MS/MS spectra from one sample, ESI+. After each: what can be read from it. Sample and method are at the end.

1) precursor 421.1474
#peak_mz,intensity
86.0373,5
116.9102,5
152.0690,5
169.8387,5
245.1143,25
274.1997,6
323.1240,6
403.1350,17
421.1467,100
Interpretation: Tentative composition C19H26NaO9+. Retention 172 s.

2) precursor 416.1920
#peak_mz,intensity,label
77.0914,9,
102.8664,5,
128.8452,6,
159.1167,100,C12H15+
205.1210,11,
308.3594,14,
346.3838,8,
363.1420,17,
Interpretation: Tentative composition C19H30NO9+. Another ion of the same compound would help confirm this. Retention 172 s.

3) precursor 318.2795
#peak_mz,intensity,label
58.0660,10,C3H8N+
71.0193,6,
77.0705,12,
91.0546,39,C7H7+
91.8789,5,
226.1015,7,
226.2167,16,C14H28NO+
272.2054,6,
308.2915,11,
318.2788,100,C21H36NO+ precursor
Interpretation: Ion C21H36NO+, likely [M]+ of C21H36NO; structure open. Class: Benzene and substituted derivatives. This scan alone may not settle the call. Retention 254 s.
Possible structures for C21H36NO [M]+ (probability): 0.16 CCCCCCC(=O)CCCCC[N+](C)(C)Cc1ccccc1 (in silico); 0.84 other

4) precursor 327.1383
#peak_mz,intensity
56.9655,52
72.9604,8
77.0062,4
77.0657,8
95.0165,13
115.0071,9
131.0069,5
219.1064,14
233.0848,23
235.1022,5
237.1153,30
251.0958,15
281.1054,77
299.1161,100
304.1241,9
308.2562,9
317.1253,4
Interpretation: Probably not a sample metabolite as such: calcium adduct ion, CaC17H23N2O2+. Retention 286 s.

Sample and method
Source: Homo sapiens
Instrument: Q Exactive
Sample metadata: material: blood plasma; method: C18 reverse phase, ESI positive, Q Exactive; time: visit T1; clinical group: rheumatoid arthritis; extract: methanol-water (1:1); treatment: anti-inflammatory diet
Data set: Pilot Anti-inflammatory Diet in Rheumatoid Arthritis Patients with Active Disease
Keywords: rheumatoid arthritis, diet
